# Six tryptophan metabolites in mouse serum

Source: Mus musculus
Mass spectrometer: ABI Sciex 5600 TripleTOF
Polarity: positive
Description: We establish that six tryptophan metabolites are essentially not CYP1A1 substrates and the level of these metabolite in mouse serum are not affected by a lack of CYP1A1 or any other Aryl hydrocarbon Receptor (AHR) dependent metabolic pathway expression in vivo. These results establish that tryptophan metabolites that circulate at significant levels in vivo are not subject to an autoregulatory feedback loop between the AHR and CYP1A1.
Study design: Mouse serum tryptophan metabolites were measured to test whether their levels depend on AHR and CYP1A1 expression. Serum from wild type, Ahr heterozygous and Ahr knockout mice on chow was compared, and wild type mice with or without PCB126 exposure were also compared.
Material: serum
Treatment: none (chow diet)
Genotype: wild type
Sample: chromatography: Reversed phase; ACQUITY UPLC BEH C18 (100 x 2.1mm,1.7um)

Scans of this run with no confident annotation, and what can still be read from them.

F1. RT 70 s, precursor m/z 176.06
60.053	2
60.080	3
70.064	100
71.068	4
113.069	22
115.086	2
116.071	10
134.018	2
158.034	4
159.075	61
Reads as inorganic or metal-containing ion. A better scan would help confirm this.

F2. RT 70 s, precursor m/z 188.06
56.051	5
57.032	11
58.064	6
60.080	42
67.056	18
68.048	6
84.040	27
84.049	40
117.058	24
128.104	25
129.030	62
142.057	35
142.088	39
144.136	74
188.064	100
Reads as inorganic or metal-containing ion. A better scan would help confirm this.

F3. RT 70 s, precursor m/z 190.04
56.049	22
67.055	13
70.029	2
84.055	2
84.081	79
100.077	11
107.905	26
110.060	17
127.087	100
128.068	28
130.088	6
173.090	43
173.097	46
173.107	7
Reads as inorganic or metal-containing ion. A better scan would help confirm this.

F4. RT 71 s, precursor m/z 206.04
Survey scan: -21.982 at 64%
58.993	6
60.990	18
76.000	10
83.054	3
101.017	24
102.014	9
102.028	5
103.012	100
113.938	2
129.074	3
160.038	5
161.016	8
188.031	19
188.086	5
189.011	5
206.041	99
Reads as inorganic or metal-containing ion. A better scan would help confirm this.

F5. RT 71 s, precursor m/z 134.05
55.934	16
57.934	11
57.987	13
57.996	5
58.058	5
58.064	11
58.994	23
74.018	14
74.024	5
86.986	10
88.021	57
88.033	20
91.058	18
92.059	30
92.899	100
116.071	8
Reads as inorganic or metal-containing ion. A better scan would help confirm this.

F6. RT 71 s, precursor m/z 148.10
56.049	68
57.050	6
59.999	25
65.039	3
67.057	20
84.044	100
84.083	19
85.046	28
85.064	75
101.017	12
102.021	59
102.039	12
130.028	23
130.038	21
Reads as inorganic or metal-containing ion. A better scan would help confirm this.

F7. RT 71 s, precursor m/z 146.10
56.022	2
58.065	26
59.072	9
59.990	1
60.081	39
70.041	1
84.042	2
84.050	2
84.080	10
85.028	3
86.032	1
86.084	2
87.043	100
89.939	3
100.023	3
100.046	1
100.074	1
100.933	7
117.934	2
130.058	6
Reads as inorganic or metal-containing ion. A better scan would help confirm this.

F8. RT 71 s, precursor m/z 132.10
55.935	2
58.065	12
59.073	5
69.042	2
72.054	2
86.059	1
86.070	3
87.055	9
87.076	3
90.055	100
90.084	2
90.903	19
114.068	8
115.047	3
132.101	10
By mass alone: 90.055 C3H8NO2+, 87.055 C3H7N2O+. No formula scored well. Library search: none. The spectrum may be mixed.

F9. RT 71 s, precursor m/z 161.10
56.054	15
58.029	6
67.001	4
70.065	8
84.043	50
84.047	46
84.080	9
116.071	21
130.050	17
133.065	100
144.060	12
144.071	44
Reads as inorganic or metal-containing ion. A better scan would help confirm this.

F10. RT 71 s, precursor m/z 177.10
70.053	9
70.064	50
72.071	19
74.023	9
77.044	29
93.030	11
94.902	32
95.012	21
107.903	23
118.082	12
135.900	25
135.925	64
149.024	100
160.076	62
Reads as inorganic or metal-containing ion. A better scan would help confirm this.

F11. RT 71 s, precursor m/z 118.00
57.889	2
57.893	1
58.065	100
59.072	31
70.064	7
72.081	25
Reads as inorganic or metal-containing ion. A better scan would help confirm this.

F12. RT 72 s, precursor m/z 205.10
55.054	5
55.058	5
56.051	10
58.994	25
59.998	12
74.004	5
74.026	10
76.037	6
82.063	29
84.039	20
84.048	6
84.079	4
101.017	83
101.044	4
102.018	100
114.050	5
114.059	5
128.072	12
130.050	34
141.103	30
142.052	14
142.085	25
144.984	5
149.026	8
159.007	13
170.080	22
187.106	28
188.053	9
Reads as inorganic or metal-containing ion. A better scan would help confirm this.

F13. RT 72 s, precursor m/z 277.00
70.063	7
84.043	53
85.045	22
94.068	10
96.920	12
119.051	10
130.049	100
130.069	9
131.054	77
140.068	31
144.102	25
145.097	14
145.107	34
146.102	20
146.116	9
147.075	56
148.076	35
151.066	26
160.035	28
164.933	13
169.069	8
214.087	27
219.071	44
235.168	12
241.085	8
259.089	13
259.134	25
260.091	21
Reads as inorganic or metal-containing ion. A better scan would help confirm this.

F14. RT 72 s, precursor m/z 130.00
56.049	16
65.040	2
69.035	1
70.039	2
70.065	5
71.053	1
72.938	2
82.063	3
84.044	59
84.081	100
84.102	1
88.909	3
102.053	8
Reads as inorganic or metal-containing ion. A better scan would help confirm this.

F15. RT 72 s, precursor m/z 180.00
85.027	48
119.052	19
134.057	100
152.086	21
Reads as inorganic or metal-containing ion. A better scan would help confirm this.

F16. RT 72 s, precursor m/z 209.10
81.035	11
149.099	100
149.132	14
Reads as inorganic or metal-containing ion. A better scan would help confirm this.

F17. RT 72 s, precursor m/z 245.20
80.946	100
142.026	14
Reads as inorganic or metal-containing ion. A better scan would help confirm this.

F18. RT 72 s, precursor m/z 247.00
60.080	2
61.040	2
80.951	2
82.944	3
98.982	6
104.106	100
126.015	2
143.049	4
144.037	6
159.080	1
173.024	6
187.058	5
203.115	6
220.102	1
Reads as inorganic or metal-containing ion. A better scan would help confirm this.

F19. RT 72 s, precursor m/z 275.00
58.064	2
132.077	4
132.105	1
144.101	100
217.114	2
Reads as inorganic or metal-containing ion. A better scan would help confirm this.
